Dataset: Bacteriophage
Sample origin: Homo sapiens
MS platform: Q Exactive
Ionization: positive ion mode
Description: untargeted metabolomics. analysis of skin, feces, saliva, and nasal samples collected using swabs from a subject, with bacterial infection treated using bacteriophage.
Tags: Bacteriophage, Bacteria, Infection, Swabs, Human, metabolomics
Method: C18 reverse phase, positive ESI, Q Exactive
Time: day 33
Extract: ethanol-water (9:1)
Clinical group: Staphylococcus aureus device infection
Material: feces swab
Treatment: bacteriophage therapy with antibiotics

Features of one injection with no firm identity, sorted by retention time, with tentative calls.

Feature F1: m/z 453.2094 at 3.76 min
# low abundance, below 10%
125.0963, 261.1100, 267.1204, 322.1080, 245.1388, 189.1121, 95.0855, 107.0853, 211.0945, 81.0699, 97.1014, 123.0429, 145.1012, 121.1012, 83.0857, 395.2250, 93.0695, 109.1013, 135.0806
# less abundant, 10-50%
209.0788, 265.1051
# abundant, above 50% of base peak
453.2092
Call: Ion C21H34NaO9+, likely [M+Na]+ of C21H34O9; structure open.
Assigned peaks: 81.0699: C6H9+; 95.0855: C7H11+; 97.1014: C7H13+; 107.0853: C8H11+; 125.0963: C8H13O+; 189.1121: C9H17O4+; 209.0788: C9H14NaO4+; 211.0945: C9H16NaO4+; 245.1388: C12H21O5+; 261.1100: C13H18NaO4+ (C8H16O5 lost); 265.1051: C12H18NaO5+ (C9H16O4 lost); 267.1204: C12H20NaO5+ (C9H14O4 lost); 453.2092: precursor

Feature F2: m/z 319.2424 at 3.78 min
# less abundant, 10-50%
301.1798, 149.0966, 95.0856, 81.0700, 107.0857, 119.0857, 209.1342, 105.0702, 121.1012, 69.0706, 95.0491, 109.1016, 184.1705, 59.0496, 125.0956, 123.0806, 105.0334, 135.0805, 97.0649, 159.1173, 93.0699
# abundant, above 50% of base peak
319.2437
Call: Tentative composition C24H31+. May be an in-source fragment.

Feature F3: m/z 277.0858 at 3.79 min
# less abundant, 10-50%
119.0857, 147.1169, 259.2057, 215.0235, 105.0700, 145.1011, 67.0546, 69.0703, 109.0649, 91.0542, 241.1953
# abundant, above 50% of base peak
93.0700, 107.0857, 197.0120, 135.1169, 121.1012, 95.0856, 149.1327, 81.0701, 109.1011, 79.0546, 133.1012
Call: Small ions: 135.1169 C10H15+, 121.1012 C9H13+, 119.0857 C9H11+, 109.1011 C8H13+, 109.0649 C7H9O+, 107.0857 C8H11+, 105.0700 C8H9+, 95.0856 C7H11+, 93.0700 C7H9+, 91.0542 C7H7+, 81.0701 C6H9+, 79.0546 C6H7+, 69.0703 C5H9+, 67.0546 C5H7+. Commonly read as 91.0542 (benzyl or tropylium), though other structures fit.

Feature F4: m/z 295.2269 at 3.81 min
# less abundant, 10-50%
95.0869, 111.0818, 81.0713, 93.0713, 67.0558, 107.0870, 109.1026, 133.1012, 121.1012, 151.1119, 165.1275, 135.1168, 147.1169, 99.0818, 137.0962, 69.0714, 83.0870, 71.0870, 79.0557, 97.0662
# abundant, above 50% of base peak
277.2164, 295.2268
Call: The ion is C18H31O3+. A better scan would help confirm this.

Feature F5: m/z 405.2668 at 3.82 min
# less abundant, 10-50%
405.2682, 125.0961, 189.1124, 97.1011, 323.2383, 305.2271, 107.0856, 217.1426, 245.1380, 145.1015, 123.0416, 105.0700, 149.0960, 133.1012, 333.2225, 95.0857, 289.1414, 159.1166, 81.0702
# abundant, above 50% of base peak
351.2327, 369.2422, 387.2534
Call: Small ions: 159.1166 C12H15+, 149.0960 C10H13O+, 145.1015 C11H13+, 133.1012 C10H13+, 125.0961 C8H13O+, 107.0856 C8H11+, 105.0700 C8H9+, 97.1011 C7H13+, 95.0857 C7H11+, 81.0702 C6H9+.

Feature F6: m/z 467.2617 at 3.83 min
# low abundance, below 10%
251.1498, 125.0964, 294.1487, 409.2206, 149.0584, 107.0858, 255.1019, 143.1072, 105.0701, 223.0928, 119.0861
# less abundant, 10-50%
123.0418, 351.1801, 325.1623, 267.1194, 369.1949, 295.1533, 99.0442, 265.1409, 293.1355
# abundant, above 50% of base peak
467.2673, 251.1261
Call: Small ions: 143.1072 C8H15O2+, 125.0964 C8H13O+, 119.0861 C9H11+, 107.0858 C8H11+, 105.0701 C8H9+, 99.0442 C5H7O2+.

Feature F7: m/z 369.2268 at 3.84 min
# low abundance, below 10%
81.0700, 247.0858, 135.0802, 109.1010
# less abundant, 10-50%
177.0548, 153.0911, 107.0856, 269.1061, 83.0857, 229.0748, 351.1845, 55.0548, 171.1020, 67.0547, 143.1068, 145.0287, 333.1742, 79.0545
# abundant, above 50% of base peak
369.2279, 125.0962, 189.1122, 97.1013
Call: Ion C20H33O6+, likely [M+H]+ of C20H32O6; structure open. Another ion of the same compound would help confirm this.
Assigned peaks: 55.0548: C4H7+; 67.0547: C5H7+; 79.0545: C6H7+; 81.0700: C6H9+; 83.0857: C6H11+; 97.1013: C7H13+; 107.0856: C8H11+; 109.1010: C8H13+; 125.0962: C8H13O+; 135.0802: C9H11O+; 143.1068: C8H15O2+; 145.0287: C9H5O2+; 153.0911: C9H13O2+; 171.1020: C9H15O3+ (C11H18O3 lost); 177.0548: C10H9O3+ (C10H24O3 lost); 189.1122: C9H17O4+ (C11H16O2 lost); 369.2279: precursor

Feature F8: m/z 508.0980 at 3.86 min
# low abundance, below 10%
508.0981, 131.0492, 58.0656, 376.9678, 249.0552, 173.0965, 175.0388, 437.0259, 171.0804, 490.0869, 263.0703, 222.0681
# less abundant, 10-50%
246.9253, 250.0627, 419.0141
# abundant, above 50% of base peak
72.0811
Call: Small ions: 72.0811 C4H10N+. Ranked ion formulas (unconfirmed): C20H24NNaO11P+ (100% of fragment height); C17H28KNO12P+ (100% of fragment height).

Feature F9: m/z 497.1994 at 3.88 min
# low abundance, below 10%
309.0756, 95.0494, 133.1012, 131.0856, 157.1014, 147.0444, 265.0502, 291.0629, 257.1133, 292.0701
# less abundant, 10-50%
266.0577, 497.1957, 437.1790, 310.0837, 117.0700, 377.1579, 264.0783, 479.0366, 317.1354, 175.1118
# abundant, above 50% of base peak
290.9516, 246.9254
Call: The ion is C22H34NaO11+. A better scan would help confirm this. Some main peaks are unassigned, so the spectrum may be mixed.

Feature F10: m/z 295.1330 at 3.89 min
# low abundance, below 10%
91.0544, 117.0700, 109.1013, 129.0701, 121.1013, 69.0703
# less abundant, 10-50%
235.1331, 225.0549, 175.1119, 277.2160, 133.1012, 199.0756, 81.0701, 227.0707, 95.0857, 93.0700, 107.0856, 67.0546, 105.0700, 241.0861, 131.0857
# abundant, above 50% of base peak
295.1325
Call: Tentative composition C19H19O3+. Another ion of the same compound would help confirm this.
Assigned peaks: 67.0546: C5H7+; 69.0703: C5H9+; 81.0701: C6H9+; 91.0544: C7H7+; 93.0700: C7H9+; 95.0857: C7H11+; 105.0700: C8H9+ (C11H10O3 lost); 107.0856: C8H11+ (C11H8O3 lost); 109.1013: C8H13+ (C11H6O3 lost); 117.0700: C9H9+ (C10H10O3 lost); 121.1013: C9H13+ (C10H6O3 lost); 129.0701: C10H9+ (C9H10O3 lost); 131.0857: C10H11+ (C9H8O3 lost); 133.1012: C10H13+ (C9H6O3 lost); 175.1119: C12H15O+ (C7H4O2 lost); 199.0756: C13H11O2+ (C6H8O lost); 225.0549: C14H9O3+ (C5H10 lost); 227.0707: C14H11O3+ (C5H8 lost); 241.0861: C15H13O3+ (C4H6 lost); 295.1325: precursor

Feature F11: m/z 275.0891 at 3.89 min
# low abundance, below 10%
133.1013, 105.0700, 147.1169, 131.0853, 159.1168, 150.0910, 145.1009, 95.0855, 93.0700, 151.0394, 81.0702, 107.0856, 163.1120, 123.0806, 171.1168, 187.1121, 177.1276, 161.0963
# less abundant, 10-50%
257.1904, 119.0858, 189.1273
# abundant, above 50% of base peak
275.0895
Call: Ion C13H16NaO5+, likely [M+Na]+ of C13H16O5; structure open.
Assigned peaks: 81.0702: C6H9+ (C7H7NaO5 lost); 93.0700: C7H9+ (C6H7NaO5 lost); 95.0855: C7H11+ (C6H5NaO5 lost); 105.0700: C8H9+ (C5H7NaO5 lost); 107.0856: C8H11+ (C5H5NaO5 lost); 119.0858: C9H11+ (C4H5NaO5 lost); 123.0806: C8H11O+ (C5H5NaO4 lost); 131.0853: C10H11+ (C3H5NaO5 lost); 133.1013: C10H13+ (C3H3NaO5 lost); 145.1009: C11H13+ (C2H3NaO5 lost); 147.1169: C11H15+ (C2HNaO5 lost); 151.0394: C8H7O3+ (C5H9NaO2 lost); 161.0963: C11H13O+ (C2H3NaO4 lost); 163.1120: C11H15O+ (C2HNaO4 lost); 275.0895: precursor

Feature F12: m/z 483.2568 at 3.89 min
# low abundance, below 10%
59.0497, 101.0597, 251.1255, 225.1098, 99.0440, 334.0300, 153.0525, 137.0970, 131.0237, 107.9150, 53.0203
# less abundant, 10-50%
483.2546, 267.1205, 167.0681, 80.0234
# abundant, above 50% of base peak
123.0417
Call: Tentative composition C23H40NaO9+. Another ion of the same compound would help confirm this.
Assigned peaks: 59.0497: C3H7O+; 101.0597: C5H9O2+; 123.0417: C5H8NaO2+; 167.0681: C7H12NaO3+; 225.1098: C10H18NaO4+; 251.1255: C12H20NaO4+; 267.1205: C12H20NaO5+; 483.2546: precursor

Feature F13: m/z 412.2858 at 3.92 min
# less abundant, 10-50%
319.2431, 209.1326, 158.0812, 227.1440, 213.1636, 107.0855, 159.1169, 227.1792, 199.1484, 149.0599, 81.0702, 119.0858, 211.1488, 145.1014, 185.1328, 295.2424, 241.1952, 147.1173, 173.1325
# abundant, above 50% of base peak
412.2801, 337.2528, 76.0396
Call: Mass differences fit C2H5NO2 to 337.2528. Ranked ion formulas (unconfirmed): C26H38NO3+ (100% of fragment height). If C26H38NO3+: peaks explained: 337.2528 C24H33O+, 319.2431 C24H31+, 295.2424 C22H31+, 241.1952 C18H25+, 227.1792 C17H23+, 227.1440 C16H19O+, 213.1636 C16H21+, 211.1488 C16H19+, 209.1326 C16H17+, 199.1484 C15H19+, 185.1328 C14H17+, 173.1325 C13H17+, 159.1169 C12H15+, 158.0812 C7H12NO3+, 149.0599 C9H9O2+, 147.1173 C11H15+, 145.1014 C11H13+, 119.0858 C9H11+, 107.0855 C8H11+, 81.0702 C6H9+, 76.0396 C2H6NO2+.

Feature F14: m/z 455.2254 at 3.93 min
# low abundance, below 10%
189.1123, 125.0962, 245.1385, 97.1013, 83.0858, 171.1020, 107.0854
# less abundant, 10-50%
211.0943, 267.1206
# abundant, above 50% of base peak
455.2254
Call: Tentative composition C21H36NaO9+.
Assigned peaks: 83.0858: C6H11+; 97.1013: C7H13+; 107.0854: C8H11+; 125.0962: C8H13O+; 171.1020: C9H15O3+; 189.1123: C9H17O4+; 211.0943: C9H16NaO4+; 245.1385: C12H21O5+; 267.1206: C12H20NaO5+ (C9H16O4 lost); 455.2254: precursor

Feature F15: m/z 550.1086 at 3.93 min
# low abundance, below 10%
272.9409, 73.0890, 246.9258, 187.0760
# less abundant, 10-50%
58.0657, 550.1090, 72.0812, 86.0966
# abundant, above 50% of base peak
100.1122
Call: Small ions: 100.1122 C6H14N+, 86.0966 C5H12N+, 72.0812 C4H10N+, 58.0657 C3H8N+. Ranked ion formulas (unconfirmed): C22H26NNaO12P+ (100% of fragment height).

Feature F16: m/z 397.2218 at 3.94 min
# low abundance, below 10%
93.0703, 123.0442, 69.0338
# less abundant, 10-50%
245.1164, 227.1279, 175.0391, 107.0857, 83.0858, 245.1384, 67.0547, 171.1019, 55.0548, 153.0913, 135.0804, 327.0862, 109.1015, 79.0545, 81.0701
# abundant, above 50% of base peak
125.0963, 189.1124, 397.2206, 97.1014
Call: Tentative composition C21H33O7+. Another ion of the same compound would help confirm this.
Assigned peaks: 55.0548: C4H7+; 67.0547: C5H7+; 69.0338: C4H5O+; 79.0545: C6H7+; 81.0701: C6H9+; 83.0858: C6H11+; 93.0703: C7H9+; 97.1014: C7H13+; 107.0857: C8H11+; 109.1015: C8H13+; 123.0442: C7H7O2+; 125.0963: C8H13O+; 135.0804: C9H11O+; 153.0913: C9H13O2+; 171.1019: C9H15O3+; 175.0391: C10H7O3+; 189.1124: C9H17O4+; 227.1279: C12H19O4+ (C9H14O3 lost); 245.1384: C12H21O5+ (C9H12O2 lost); 397.2206: precursor

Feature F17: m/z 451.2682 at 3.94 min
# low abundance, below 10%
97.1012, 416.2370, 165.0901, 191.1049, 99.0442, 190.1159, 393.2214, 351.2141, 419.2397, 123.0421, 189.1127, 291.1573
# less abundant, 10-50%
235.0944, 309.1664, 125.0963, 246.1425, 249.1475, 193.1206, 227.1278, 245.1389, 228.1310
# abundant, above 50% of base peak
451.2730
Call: Small ions: 125.0963 C8H13O+, 99.0442 C5H7O2+, 97.1012 C7H13+.

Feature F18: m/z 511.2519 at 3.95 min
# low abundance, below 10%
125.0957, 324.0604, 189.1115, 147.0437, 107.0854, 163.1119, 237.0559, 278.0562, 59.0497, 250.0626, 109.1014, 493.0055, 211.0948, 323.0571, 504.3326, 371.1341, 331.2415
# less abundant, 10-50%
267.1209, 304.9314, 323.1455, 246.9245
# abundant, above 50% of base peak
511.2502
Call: Tentative composition C24H40NaO10+. A better scan would help confirm this.

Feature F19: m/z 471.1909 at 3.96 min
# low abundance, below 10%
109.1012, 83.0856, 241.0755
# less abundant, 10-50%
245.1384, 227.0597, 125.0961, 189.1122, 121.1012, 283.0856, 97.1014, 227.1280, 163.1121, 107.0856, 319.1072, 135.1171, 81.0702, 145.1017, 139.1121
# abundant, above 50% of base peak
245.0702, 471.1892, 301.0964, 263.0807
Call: Small ions: 163.1121 C11H15O+, 145.1017 C11H13+, 139.1121 C9H15O+, 135.1171 C10H15+, 125.0961 C8H13O+, 121.1012 C9H13+, 109.1012 C8H13+, 107.0856 C8H11+, 97.1014 C7H13+, 83.0856 C6H11+, 81.0702 C6H9+. Ranked ion formulas (unconfirmed): C20H31N4O7S+ (100% of fragment height).

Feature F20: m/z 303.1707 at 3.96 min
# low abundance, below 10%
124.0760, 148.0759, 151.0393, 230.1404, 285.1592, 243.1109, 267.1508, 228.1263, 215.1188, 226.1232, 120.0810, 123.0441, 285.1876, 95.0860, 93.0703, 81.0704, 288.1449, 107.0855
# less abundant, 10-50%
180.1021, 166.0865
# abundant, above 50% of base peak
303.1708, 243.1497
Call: Tentatively CCC1=C(C)C(=O)NC1=Cc1[nH]c(C)c(CCC(=O)O)c1C or a related isomer (C17H22N2O3, [M+H]+). Class: Tetrapyrroles and derivatives.
Structure candidates for C17H22N2O3 [M+H]+, most likely first: 0.29 CCC1=C(C)C(=O)NC1=Cc1[nH]c(C)c(CCC(=O)O)c1C; 0.05 CCC1=C(CC)C(=Cc2[nH]cc(CCC(=O)O)c2C)NC1=O; 0.04 CCC1=C(C)C(=O)NC1=Cc1cc(C)c(CCCC(=O)O)[nH]1; 0.62 something else
Assigned peaks: 124.0760: C7H10NO+ (C10H13NO2 lost); 148.0759: C9H10NO+ (C8H13NO2 lost); 151.0393: C8H7O3+ (C9H16N2 lost); 166.0865: C9H12NO2+ (C8H11NO lost); 180.1021: C10H14NO2+ (C7H9NO lost); 243.1497: C15H19N2O+ (C2H4O2 lost); 285.1592: C17H21N2O2+ (H2O lost); 303.1708: precursor

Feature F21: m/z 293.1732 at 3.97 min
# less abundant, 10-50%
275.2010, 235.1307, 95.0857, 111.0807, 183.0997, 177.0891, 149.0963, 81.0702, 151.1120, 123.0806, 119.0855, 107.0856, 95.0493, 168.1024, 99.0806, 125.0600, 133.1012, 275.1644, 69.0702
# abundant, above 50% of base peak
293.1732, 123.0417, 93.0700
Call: Tentative composition C15H26NaO4+. A better scan would help confirm this.
Assigned peaks: 69.0702: C5H9+; 81.0702: C6H9+; 93.0700: C7H9+; 95.0493: C6H7O+ (C9H19NaO3 lost); 95.0857: C7H11+ (C8H15NaO4 lost); 99.0806: C6H11O+ (C9H15NaO3 lost); 107.0856: C8H11+ (C7H15NaO4 lost); 111.0807: C7H11O+ (C8H15NaO3 lost); 119.0855: C9H11+ (C6H15NaO4 lost); 123.0417: C5H8NaO2+ (C10H18O2 lost); 123.0806: C8H11O+ (C7H15NaO3 lost); 125.0600: C7H9O2+ (C8H17NaO2 lost); 133.1012: C10H13+ (C5H13NaO4 lost); 149.0963: C10H13O+ (C5H13NaO3 lost); 151.1120: C10H15O+ (C5H11NaO3 lost); 177.0891: C9H14NaO2+ (C6H12O2 lost); 183.0997: C8H16NaO3+ (C7H10O lost); 235.1307: C12H20NaO3+ (C3H6O lost); 293.1732: precursor

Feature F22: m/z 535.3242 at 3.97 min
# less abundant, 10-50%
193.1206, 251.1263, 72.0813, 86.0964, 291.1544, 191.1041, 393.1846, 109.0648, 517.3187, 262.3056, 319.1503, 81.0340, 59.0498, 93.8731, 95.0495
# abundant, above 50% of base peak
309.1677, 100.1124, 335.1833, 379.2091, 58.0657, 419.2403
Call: Small ions: 109.0648 C7H9O+, 100.1124 C6H14N+, 95.0495 C6H7O+, 86.0964 C5H12N+, 81.0340 C5H5O+, 72.0813 C4H10N+, 59.0498 C3H7O+, 58.0657 C3H8N+. Commonly read as 86.0964 (leucine or isoleucine immonium), though other structures fit.
